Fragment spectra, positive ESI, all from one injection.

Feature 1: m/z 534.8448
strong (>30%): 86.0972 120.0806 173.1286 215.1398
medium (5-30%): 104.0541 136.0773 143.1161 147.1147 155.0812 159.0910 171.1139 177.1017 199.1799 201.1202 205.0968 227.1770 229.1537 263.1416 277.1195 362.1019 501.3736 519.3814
Low-mass fragments fit 159.0910 C10H11N2+, 155.0812 C7H11N2O2+. Commonly read as 159.0910 (tryptophan immonium), though other structures fit. Formula: undetermined. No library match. tR 234 s.

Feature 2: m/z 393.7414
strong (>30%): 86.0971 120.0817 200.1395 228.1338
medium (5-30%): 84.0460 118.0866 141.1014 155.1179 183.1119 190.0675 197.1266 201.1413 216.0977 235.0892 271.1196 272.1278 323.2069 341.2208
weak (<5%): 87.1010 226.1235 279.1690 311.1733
Low-mass fragments fit 155.1179 C8H15N2O+, 118.0866 C5H12NO2+. Formula: undetermined. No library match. tR 236 s.

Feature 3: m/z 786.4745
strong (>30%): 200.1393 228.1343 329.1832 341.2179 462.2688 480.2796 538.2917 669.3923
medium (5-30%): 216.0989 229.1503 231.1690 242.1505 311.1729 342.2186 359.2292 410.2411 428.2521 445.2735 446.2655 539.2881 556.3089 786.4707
Likely formula C35H63N9O11 ([M+H]+, ion C35H64N9O11+). Estimated probability 0.73. tR 237 s.
Peaks:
  200.1393 C9H18N3O2+
  216.0989 C9H10N7+
  228.1343 C10H18N3O3+
  231.1690 C11H23N2O3+
  311.1729 C15H19N8+
  329.1832 C15H21N8O+
  538.2917 C19H40N9O9+
  539.2881 C20H41N7O10+•
  786.4707 C35H64N9O11+ precursor

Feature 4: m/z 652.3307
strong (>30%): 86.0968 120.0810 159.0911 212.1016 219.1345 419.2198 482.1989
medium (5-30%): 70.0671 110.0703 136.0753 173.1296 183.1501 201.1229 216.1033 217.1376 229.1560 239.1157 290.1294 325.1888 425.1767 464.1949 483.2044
Low-mass fragments fit 159.0911 C10H11N2+, 136.0753 C8H10NO+, 110.0703 C5H8N3+, 86.0968 C5H12N+. Commonly read as 159.0911 (tryptophan immonium), 136.0753 (tyrosine immonium), 110.0703 (histidine immonium), though other structures fit. Formula: undetermined. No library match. tR 243 s.

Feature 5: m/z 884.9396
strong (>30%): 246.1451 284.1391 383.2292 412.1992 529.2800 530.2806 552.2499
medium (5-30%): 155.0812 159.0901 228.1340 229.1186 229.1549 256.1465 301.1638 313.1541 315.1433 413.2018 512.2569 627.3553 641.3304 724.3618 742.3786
Low-mass fragments fit 155.0812 C7H11N2O2+. Formula: undetermined. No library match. tR 244 s.

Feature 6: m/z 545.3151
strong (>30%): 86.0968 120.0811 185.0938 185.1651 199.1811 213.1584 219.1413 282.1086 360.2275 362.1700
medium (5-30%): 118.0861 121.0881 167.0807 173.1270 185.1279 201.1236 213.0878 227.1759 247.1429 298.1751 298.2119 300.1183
Low-mass fragments fit 118.0861 C5H12NO2+, 86.0968 C5H12N+. Commonly read as 86.0968 (leucine or isoleucine immonium), though other structures fit. Formula: undetermined. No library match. tR 247 s.

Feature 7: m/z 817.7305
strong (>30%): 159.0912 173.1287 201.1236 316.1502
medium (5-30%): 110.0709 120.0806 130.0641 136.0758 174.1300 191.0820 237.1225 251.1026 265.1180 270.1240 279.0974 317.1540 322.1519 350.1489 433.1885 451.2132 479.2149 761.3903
Low-mass fragments fit 159.0912 C10H11N2+, 136.0758 C8H10NO+, 130.0641 C9H8N+, 110.0709 C5H8N3+. Commonly read as 159.0912 (tryptophan immonium), 136.0758 (tyrosine immonium), though other structures fit. Formula: undetermined. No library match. tR 251 s.

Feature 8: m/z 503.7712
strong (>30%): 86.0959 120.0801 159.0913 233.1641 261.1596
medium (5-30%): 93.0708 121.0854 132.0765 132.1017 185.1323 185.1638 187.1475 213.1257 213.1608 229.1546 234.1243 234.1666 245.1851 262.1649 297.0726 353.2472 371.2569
Low-mass fragments fit 159.0913 C10H11N2+, 132.1017 C6H14NO2+, 86.0959 C5H12N+. Commonly read as 159.0913 (tryptophan immonium), 86.0959 (leucine or isoleucine immonium), though other structures fit. Formula: undetermined. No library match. tR 259 s.

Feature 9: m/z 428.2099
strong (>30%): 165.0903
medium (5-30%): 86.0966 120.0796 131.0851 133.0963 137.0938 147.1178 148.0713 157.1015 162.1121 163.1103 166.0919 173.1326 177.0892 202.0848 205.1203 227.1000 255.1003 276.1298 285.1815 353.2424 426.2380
Likely formula C21H33NO6S ([M+H]+, ion C21H34NO6S+). This scan alone may not settle the call. Estimated probability 0.86. tR 265 s.
Candidates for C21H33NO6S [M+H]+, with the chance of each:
  Cc1c(C)c2c(c(C)c1O)CCC(C)(CCCC(C)C(=O)NCCS(=O)(=O)O)O2 (in silico) (0.18)
  something else (0.82)
Peaks:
  86.0966 C5H12N+
  131.0851 C10H11+
  157.1015 C12H13+
  162.1121 C7H16NO3+
  165.0903 C10H13O2+
  173.1326 C13H17+
  202.0848 C12H12NO2+

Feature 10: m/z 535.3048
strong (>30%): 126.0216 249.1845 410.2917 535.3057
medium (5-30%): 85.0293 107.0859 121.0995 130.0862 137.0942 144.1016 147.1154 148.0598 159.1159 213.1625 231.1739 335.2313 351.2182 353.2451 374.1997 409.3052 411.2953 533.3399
Likely formula C25H46N2O8S ([M+H]+, ion C25H47N2O8S+). Likely class: Fatty Acyls. Estimated probability 0.77. tR 266 s.
Candidates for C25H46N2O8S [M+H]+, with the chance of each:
  C[N+](C)(C)CC(CC(=O)[O-])OC(=O)CCCCCCCC=CCCCCCC(=O)NCCS(=O)(=O)O (in silico) (0.22)
  something else (0.78)
Peaks:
  107.0859 C8H11+
  126.0216 C2H8NO3S+
  130.0862 C6H12NO2+
  144.1016 C7H14NO2+
  148.0598 C5H10NO4+
  159.1159 C12H15+
  213.1625 C16H21+
  231.1739 C16H23O+
  249.1845 C16H25O2+
  335.2313 C19H31N2O3+
  351.2182 C17H35O5S+
  374.1997 C18H32NO5S+
  409.3052 C23H41N2O4+
  410.2917 C20H44NO5S+
  535.3057 C25H47N2O8S+ precursor

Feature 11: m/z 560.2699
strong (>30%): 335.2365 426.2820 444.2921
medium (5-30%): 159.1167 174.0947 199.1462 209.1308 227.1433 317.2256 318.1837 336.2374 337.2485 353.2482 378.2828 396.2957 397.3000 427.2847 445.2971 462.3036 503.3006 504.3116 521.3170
Low-mass fragments fit 159.1167 C12H15+. Formula: undetermined. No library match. tR 278 s.

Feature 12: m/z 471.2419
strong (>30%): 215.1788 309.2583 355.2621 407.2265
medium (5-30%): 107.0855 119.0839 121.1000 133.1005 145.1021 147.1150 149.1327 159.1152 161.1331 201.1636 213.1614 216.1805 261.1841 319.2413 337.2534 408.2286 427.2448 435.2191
Best ion formula, uncertain: C24H39O7S+. This spectrum alone may not be enough to confirm it. tR 279 s.

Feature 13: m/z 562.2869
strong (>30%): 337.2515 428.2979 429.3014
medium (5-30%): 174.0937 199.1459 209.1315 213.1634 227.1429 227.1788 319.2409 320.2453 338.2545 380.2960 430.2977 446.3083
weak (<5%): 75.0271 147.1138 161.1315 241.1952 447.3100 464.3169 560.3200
Formula candidates: C27H48NO7S2+ (87% of fragment height). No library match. tR 284 s.

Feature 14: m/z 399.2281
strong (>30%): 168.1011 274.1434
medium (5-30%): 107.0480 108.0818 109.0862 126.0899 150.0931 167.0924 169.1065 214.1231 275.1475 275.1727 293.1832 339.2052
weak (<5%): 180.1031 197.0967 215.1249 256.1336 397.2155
Likely formula C23H30N2O4 ([M+H]+, ion C23H31N2O4+). This scan alone may not settle the call. Estimated probability 0.79. tR 290 s.
Peaks:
  107.0480 C7H7O+
  168.1011 C9H14NO2+
  214.1231 C14H16NO+
  256.1336 C16H18NO2+
  274.1434 C16H20NO3+
  339.2052 C21H27N2O2+ (C2H4O2 lost)

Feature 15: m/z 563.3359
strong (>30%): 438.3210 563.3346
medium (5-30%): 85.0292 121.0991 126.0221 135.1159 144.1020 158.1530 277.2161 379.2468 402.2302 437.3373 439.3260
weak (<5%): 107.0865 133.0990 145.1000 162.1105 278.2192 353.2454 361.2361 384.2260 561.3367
Best ion formula, uncertain: C27H51N2O8S+. Estimated probability 0.72. tR 292 s.
Candidates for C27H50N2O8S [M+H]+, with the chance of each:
  C[N+](C)(C)CC(CC(=O)[O-])OC(=O)CCCCCCCC=CCCCCCCCC(=O)NCCS(=O)(=O)O (in silico) (0.18)
  something else (0.82)
Peaks:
  126.0221 C2H8NO3S+
  135.1159 C10H15+
  144.1020 C7H14NO2+
  158.1530 C9H20NO+
  277.2161 C18H29O2+
  379.2468 C22H35O5+
  402.2302 C20H36NO5S+
  437.3373 C25H45N2O4+
  438.3210 C25H44NO5+
  563.3346 C27H51N2O8S+ precursor

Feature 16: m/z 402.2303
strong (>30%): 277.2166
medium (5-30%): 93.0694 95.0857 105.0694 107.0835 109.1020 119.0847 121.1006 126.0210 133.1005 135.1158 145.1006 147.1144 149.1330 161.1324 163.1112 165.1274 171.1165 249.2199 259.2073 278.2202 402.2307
A weak lead: FA 18:3;O amide of taurine, C20H35NO5S, [M+H]+. Estimated probability 0.61. tR 328 s.
Peaks:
  93.0694 C7H9+
  95.0857 C7H11+
  105.0694 C8H9+
  119.0847 C9H11+
  121.1006 C9H13+
  126.0210 C2H8NO3S+
  133.1005 C10H13+
  135.1158 C10H15+
  145.1006 C11H13+
  149.1330 C11H17+
  161.1324 C12H17+
  163.1112 C11H15O+
  165.1274 C11H17O+
  171.1165 C13H15+
  249.2199 C17H29O+
  259.2073 C15H31OS+
  277.2166 C18H29O2+
  402.2307 C20H36NO5S+ precursor

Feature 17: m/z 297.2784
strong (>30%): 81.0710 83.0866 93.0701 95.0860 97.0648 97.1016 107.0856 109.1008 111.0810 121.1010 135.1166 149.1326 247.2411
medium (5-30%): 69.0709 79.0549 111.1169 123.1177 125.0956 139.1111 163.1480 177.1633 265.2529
Likely formula C19H36O2 ([M+H]+, ion C19H37O2+). Likely class: Fatty Acyls. Estimated probability 0.83. tR 491 s.
Peaks:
  79.0549 C6H7+
  93.0701 C7H9+
  95.0860 C7H11+
  97.0648 C6H9O+
  97.1016 C7H13+
  107.0856 C8H11+
  109.1008 C8H13+
  111.0810 C7H11O+
  111.1169 C8H15+
  121.1010 C9H13+
  125.0956 C8H13O+
  135.1166 C10H15+
  139.1111 C9H15O+
  149.1326 C11H17+
  163.1480 C12H19+
  247.2411 C18H31+ (CH6O2 lost)
  265.2529 C18H33O+ (CH4O lost)

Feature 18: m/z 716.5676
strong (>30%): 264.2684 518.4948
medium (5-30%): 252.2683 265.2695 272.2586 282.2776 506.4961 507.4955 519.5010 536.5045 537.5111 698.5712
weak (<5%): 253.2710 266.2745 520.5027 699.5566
Probably HexCer 34:1;O3, C40H77NO9, as [M+H]+. Estimated probability 0.71. tR 586 s.
Peaks:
  252.2683 C17H34N+
  264.2684 C18H34N+
  272.2586 C16H34NO2+
  282.2776 C18H36NO+
  536.5045 C34H66NO3+

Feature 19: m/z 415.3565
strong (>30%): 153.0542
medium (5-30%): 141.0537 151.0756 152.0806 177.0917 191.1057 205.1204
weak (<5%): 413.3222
Low-mass fragments fit 153.0542 C8H9O3+, 151.0756 C9H11O2+. Formula: undetermined. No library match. tR 594 s.

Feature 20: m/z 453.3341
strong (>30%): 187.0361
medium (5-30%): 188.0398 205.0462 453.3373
Best ion formula, uncertain: C28H46NaO3+. Estimated probability 0.58. tR 613 s.
Candidates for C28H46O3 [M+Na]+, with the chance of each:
  Cc1c(O)cc2c(c1C=O)OC(C)(CCCC(C)CCCC(C)CCCC(C)C)CC2 (0.11)
  Cc1cc(O)c(C=O)c2c1OC(C)(CCCC(C)CCCC(C)CCCC(C)C)CC2 (0.10)
  CC(=O)c1c(O)ccc2c1OC(C)(CCCC(C)CCCC(C)CCCC(C)C)CC2 (0.06)
  CC(=O)c1cc2c(cc1O)OC(C)(CCCC(C)CCCC(C)CCCC(C)C)CC2 (0.04)
  something else (0.69)
Peaks:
  187.0361 C9H8NaO3+
  453.3373 C28H46NaO3+ precursor

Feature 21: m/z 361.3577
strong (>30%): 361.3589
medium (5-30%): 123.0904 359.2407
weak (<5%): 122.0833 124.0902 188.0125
Likely formula C24H45N2 ([M]+, ion C24H45N2+). This scan alone may not settle the call. Estimated probability 0.79. tR 666 s.
Candidates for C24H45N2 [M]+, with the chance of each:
  CCCCCCCCCCCCCCCCC[n+]1ccc(N(C)C)cc1 (in silico) (0.14)
  CC(C)CCCC(C)CCCC(C)CCCC[n+]1ccc(N(C)C)cc1 (0.03)
  something else (0.83)
Peaks:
  122.0833 C7H10N2+•
  123.0904 C7H11N2+
  361.3589 C24H45N2+ precursor

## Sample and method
Sample origin: Mus musculus
Acquired on: impact
Method: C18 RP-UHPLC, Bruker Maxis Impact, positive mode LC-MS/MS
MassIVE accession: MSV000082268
